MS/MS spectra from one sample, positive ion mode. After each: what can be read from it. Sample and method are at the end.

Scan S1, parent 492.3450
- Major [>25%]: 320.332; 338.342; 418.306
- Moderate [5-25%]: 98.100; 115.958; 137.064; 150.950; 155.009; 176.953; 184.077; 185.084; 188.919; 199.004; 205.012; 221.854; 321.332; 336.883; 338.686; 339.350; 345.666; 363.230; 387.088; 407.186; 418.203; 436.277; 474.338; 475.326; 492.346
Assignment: Tentative composition C25H51NO6P+. Estimated probability 0.84. It comes off at 8.0 min.
Fragment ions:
492.346: C25H51NO6P+ (precursor)
418.306: C22H45NO4P+ loss of C3H6O2
363.230: C18H36O5P+
338.342: C22H44NO+
320.332: C22H42N+
155.009: C3H8O5P+

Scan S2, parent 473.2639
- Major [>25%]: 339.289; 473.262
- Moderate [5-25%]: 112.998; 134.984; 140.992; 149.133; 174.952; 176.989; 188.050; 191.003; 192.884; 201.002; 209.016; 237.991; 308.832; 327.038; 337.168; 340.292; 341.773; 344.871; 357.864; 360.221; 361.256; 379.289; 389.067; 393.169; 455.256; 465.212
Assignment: Tentative composition C22H43NaO7P+. This ion alone may not settle the call. It comes off at 8.1 min.

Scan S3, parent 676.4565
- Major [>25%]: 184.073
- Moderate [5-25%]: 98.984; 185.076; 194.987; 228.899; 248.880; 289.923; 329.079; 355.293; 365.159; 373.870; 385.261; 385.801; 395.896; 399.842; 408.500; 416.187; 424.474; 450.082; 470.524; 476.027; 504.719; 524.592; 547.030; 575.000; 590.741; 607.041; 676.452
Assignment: Tentative composition C35H67NO9P+. A better scan would help confirm this. Estimated probability 0.75. It comes off at 8.4 min.
Fragment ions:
676.452: C35H67NO9P+ (precursor)
98.984: H4O4P+

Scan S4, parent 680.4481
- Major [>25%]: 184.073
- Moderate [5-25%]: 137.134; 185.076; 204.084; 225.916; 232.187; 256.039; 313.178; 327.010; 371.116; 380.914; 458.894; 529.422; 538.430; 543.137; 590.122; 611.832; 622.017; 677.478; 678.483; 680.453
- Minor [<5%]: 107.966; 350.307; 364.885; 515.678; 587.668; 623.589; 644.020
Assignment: Probably PS 28:0, C34H66NO10P, as [M+H]+. Estimated probability 0.76. It comes off at 8.6 min.
Fragment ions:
680.453: C34H67NO10P+ (precursor)
350.307: C22H40NO2+

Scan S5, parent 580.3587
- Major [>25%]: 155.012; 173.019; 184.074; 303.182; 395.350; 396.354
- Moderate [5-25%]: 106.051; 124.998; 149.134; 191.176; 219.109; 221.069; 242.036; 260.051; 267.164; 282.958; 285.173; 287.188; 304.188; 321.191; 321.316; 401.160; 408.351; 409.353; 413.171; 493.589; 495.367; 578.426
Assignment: Tentative composition C28H55NO9P+. Estimated probability 0.52. It comes off at 8.6 min.
Fragment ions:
395.350: C25H47O3+
321.316: C22H41O+
304.188: C18H26NO3+
173.019: C3H10O6P+
106.051: C3H8NO3+

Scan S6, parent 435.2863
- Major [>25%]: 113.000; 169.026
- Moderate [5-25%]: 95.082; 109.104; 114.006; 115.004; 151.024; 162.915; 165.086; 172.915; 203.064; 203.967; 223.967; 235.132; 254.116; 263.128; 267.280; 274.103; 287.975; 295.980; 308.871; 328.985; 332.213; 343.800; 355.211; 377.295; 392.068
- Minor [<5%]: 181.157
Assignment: Tentative composition C22H44O6P+. Estimated probability 0.56. It comes off at 8.9 min.
Fragment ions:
235.132: C14H19O3+
181.157: C12H21O+
169.026: C4H10O5P+
113.000: CH6O4P+
Ranked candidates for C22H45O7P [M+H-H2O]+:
CCCCCCCCCCCCCCCCCC(=O)OCC(O)COP(=O)(O)OC (0.20)
not listed (0.80)

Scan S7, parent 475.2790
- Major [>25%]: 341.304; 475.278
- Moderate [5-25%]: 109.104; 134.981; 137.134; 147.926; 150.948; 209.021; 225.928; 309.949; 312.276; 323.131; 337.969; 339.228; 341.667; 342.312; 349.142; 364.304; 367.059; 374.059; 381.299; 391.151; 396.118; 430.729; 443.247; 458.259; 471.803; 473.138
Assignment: Tentative composition C22H45NaO7P+. A better scan would help confirm this. It comes off at 8.9 min.

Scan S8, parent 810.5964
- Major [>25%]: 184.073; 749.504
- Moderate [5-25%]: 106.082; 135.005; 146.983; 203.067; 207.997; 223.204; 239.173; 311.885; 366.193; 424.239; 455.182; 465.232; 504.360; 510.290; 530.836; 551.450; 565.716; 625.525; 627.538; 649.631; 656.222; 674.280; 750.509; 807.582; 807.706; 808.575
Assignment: C46H85NO8P+; most likely C46H84NO8P as [M+H]+. No structure assigned. It comes off at 9.9 min.

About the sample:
Source: Homo sapiens
Mass spectrometer: maXis
Material: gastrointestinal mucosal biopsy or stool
Method: organic extract, maXis
Dataset: Human dataset
